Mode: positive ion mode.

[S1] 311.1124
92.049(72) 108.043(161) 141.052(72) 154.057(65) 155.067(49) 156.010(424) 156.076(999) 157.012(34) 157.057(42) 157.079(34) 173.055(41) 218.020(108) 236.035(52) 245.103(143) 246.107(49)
Small ions: 156.076 C6H10N3O2+, 92.049 C6H6N+. No confident formula. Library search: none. Retention time: 3.3 min.

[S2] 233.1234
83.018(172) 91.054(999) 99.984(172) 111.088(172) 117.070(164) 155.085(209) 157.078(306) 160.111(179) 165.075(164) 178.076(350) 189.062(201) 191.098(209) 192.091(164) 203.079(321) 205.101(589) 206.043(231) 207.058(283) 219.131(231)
Small ions: 160.111 C11H14N+. No confident formula. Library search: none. Retention time: 4.0 min.

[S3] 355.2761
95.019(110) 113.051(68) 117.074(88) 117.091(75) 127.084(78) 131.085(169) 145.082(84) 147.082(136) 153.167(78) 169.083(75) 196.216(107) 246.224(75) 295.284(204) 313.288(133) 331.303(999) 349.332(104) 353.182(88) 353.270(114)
Small ions: 131.085 C10H11+, 117.091 C6H13O2+. No confident formula. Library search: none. Retention time: 8.1 min.

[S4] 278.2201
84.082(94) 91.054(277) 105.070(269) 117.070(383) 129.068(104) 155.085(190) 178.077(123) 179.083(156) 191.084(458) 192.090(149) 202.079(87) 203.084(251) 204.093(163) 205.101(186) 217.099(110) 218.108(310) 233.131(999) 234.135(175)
No confident formula. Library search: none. Retention time: 4.0 min.
